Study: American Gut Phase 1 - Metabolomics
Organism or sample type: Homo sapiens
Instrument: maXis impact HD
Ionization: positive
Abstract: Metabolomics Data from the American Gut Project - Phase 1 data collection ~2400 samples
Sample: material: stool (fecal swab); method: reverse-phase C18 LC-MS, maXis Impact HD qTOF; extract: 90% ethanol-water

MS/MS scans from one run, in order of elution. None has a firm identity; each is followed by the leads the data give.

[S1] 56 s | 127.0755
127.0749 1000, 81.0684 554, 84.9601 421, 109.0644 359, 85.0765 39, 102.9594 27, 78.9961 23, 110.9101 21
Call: Composition C7H11O2+; not identified further. This scan alone may not settle the call.

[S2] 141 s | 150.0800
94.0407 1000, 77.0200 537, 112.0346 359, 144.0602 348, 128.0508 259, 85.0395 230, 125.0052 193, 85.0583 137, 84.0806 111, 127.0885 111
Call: Small ions: 85.0395 C3H5N2O+, 84.0806 C5H10N+.

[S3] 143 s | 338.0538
189.0268 1000 <C5H9N4S2+ (*SCc1csc(N=C(N)N)n1)>, 259.0794 794 <C8H15N6S2+ (*N=C(N)CCSCc1csc(N=C(N)N)n1)>, 155.0400 478, 190.0291 99, 338.0540 99 <C8H16N7O2S3+ precursor>, 140.0360 92, 260.0881 86, 138.0081 79, 328.1304 73, 245.0934 69
Call: Likely famotidine, NC(N)=Nc1nc(CSCCC(N)=NS(N)(=O)=O)cs1 (C8H15N7O2S3, [M+H]+). Estimated probability 0.89.
Ranked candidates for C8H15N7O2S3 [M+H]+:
0.89 famotidine, NC(N)=Nc1nc(CSCCC(N)=NS(N)(=O)=O)cs1
0.11 none of these

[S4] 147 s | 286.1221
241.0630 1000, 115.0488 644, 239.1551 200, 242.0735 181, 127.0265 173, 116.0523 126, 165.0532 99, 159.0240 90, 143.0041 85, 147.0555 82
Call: Precursor loses C2H7N to 241.0630.

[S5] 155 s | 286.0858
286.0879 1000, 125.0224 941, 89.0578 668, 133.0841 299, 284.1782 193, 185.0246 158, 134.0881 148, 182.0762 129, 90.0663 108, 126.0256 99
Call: Formula candidates: C11H16N3O4S+ (67% of fragment height).

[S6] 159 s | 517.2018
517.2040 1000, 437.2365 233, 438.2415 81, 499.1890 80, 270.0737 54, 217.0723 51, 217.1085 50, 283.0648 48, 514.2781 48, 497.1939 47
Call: Precursor loses H2O to 499.1890, HF to 497.1939, HPO3 to 437.2365.

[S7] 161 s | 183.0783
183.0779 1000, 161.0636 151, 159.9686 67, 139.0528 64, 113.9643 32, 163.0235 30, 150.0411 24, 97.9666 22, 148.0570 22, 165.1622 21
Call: Best ion formula, uncertain: C11H12NaO+. Another ion of the same compound would help confirm this.

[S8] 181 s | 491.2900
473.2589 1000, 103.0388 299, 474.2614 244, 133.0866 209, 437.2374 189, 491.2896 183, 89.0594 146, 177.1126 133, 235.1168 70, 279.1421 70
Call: Small ions: 103.0388 C4H7O3+, 89.0594 C4H9O2+.

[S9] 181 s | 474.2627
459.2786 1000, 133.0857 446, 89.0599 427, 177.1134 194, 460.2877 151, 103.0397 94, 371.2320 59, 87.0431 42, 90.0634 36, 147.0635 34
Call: Small ions: 103.0397 C4H7O3+, 89.0599 C4H9O2+. Commonly read as 89.0599 (polyethylene glycol unit), though other structures fit.

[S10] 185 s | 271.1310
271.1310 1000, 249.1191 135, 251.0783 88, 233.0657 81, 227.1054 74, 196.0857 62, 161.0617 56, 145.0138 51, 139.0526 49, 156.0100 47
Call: Small ions: 145.0138 C5H5O5+.

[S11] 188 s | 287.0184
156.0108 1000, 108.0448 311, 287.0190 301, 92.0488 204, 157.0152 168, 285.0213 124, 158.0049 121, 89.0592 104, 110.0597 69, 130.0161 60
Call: Small ions: 108.0448 C6H6NO+.

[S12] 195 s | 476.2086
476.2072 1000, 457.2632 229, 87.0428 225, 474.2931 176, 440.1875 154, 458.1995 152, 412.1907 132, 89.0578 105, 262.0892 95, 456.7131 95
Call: Precursor loses 2 H2O to 440.1875, CH2O2 + H2O to 412.1907.

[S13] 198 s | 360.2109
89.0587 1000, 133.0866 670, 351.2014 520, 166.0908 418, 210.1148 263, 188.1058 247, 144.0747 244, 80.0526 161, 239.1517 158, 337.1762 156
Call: Small ions: 89.0587 C4H9O2+. Commonly read as 89.0587 (polyethylene glycol unit), though other structures fit.

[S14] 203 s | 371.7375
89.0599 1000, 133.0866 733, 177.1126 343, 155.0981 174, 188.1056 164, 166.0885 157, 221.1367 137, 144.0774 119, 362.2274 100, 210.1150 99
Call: Small ions: 89.0599 C4H9O2+. Commonly read as 89.0599 (polyethylene glycol unit), though other structures fit.

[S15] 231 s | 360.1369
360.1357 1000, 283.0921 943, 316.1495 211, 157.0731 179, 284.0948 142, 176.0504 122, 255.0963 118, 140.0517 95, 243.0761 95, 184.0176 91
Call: Best ion formula, uncertain: C18H22N3O3S+. This scan alone may not settle the call.

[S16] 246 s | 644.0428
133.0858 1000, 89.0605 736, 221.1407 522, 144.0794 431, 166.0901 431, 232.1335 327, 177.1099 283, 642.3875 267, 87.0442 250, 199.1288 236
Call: Small ions: 89.0605 C4H9O2+, 87.0442 C4H7O2+. Commonly read as 89.0605 (polyethylene glycol unit), though other structures fit.

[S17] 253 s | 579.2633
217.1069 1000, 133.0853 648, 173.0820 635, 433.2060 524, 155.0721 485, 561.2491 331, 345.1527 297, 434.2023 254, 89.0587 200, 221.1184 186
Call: Best ion formula, uncertain: C26H43O14+. This scan alone may not settle the call.

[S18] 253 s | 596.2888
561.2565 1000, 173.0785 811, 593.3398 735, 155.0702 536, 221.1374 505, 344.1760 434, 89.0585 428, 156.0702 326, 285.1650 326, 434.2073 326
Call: Best ion formula, uncertain: C26H46NO14+. This scan alone may not settle the call.

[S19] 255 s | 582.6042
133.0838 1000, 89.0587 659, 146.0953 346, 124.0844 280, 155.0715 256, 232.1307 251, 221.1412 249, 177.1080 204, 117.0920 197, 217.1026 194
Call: Small ions: 146.0953 C10H12N+, 89.0587 C4H9O2+. Commonly read as 89.0587 (polyethylene glycol unit), though other structures fit.

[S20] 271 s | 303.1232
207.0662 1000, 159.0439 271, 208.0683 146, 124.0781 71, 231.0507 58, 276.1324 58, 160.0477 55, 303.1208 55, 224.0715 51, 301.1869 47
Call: Best ion formula, uncertain: C17H19O5+.

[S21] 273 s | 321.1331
207.0644 1000 <C11H11O4+>, 303.1235 237 <C17H19O5+ (H2O lost)>, 321.1352 236 <C17H21O6+ precursor>, 208.0699 205, 146.0803 183, 275.1245 172, 159.0428 168 <C10H7O2+>, 177.0544 145 <C10H9O3+>, 84.0447 106, 285.0683 100
Call: Best ion formula, uncertain: C17H21O6+. Possibly formed in the source. Estimated probability 0.67.

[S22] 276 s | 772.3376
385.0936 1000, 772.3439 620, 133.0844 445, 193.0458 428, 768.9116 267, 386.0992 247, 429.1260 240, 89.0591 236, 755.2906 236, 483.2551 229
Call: Small ions: 89.0591 C4H9O2+. Commonly read as 89.0591 (polyethylene glycol unit), though other structures fit.

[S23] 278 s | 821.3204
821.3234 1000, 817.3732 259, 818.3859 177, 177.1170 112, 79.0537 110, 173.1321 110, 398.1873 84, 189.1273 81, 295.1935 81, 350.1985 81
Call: Small ions: 173.1321 C13H17+, 79.0537 C6H7+.

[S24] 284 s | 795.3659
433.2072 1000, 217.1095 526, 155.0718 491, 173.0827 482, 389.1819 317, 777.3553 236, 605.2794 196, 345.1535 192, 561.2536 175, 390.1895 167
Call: Precursor loses H2O to 777.3553.

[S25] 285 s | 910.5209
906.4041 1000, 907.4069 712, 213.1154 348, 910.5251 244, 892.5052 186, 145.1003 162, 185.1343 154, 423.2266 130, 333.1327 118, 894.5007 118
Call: Precursor loses H2O to 892.5052. Small ions: 145.1003 C11H13+.

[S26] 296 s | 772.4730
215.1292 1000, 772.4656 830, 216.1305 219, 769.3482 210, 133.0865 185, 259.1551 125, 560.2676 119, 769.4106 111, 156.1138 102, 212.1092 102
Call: No confident match or formula.

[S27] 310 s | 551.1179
193.0485 1000 <C10H9O4+>, 149.0227 446 <C8H5O3+>, 385.0913 423 <C20H17O8+>, 173.1317 163, 533.1010 153, 233.1551 111, 386.0967 103, 150.0225 94, 194.0556 83, 495.2112 79
Call: Best ion formula, uncertain: C28H23O12+. Estimated probability 0.84.
Ranked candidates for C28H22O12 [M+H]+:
0.37 O=C(O)c1ccc(C(=O)OCCOC(=O)c2ccc(C(=O)OCCOC(=O)c3ccc(C(=O)O)cc3)cc2)cc1
0.03 COC(=O)c1cc(OC(=O)c2ccc(C(=O)Oc3cc(C(=O)OC)cc(C(=O)OC)c3)cc2)cc(C(=O)OC)c1
0.60 none of these

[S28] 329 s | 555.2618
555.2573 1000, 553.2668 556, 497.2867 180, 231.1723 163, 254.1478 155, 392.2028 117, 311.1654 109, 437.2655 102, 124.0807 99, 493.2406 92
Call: Not annotated.

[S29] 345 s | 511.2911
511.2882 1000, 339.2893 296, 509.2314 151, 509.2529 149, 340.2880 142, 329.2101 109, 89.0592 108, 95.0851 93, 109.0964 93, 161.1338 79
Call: Small ions: 95.0851 C7H11+, 89.0592 C4H9O2+. Commonly read as 89.0592 (polyethylene glycol unit), though other structures fit.

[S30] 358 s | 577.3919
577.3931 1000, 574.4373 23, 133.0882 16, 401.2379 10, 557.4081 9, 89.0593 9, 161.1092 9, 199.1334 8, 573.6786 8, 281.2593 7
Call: Best ion formula, uncertain: C28H58NaO10+. Another ion of the same compound would help confirm this.

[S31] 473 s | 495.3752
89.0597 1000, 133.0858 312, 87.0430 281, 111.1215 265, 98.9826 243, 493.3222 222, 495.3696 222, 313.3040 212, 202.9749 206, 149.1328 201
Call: Small ions: 149.1328 C11H17+, 89.0597 C4H9O2+, 87.0430 C4H7O2+. Commonly read as 89.0597 (polyethylene glycol unit), though other structures fit.

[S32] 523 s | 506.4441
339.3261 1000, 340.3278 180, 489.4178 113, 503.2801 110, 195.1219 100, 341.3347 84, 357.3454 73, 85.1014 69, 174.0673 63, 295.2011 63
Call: Precursor loses NH3 to 489.4178. Small ions: 85.1014 C6H13+.

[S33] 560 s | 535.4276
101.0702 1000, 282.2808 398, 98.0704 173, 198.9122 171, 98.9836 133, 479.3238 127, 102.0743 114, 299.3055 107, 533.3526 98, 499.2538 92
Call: Small ions: 101.0702 C4H9N2O+, 98.0704 C4H8N3+.
